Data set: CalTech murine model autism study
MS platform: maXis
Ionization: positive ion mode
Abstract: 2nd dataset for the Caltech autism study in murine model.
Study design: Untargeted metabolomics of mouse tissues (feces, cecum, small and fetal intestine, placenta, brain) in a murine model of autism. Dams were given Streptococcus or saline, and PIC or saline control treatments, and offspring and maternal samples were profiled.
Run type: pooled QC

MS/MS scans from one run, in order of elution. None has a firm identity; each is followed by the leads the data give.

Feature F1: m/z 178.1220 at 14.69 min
91.056 4
117.974 2
119.049 17 C8H7O+ (loss of C3H9N)
119.090 2
119.924 3
124.089 3
136.097 2
137.105 2
148.108 2
151.087 2
154.936 2
155.973 1
159.969 1
178.123 100 C11H16NO+ (precursor)
What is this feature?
Tentative composition C11H16NO+. (p = 0.90)

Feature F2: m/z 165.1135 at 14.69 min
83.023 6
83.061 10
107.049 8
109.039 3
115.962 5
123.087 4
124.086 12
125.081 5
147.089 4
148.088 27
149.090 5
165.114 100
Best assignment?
Ion formula C8H13N4+; adduct and structure open. A better scan would help confirm this.

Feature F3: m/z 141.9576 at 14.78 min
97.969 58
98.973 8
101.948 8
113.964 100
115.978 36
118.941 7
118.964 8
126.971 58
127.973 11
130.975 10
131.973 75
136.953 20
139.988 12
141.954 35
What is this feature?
Likely inorganic or metal-containing ion. (p = 0.80)

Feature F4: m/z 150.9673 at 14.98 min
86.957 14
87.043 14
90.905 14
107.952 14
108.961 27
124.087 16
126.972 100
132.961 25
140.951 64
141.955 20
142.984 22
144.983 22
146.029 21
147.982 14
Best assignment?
Likely inorganic or metal-containing ion. (p = 0.65)

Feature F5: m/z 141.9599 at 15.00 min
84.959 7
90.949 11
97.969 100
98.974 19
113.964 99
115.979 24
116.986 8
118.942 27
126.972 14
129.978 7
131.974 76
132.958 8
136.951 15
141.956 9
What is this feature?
Likely inorganic or metal-containing ion. (p = 0.80)

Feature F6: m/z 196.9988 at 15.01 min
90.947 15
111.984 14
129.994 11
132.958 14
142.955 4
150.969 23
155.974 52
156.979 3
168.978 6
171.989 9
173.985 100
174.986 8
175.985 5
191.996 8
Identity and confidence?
Likely inorganic or metal-containing ion. (p = 0.80)
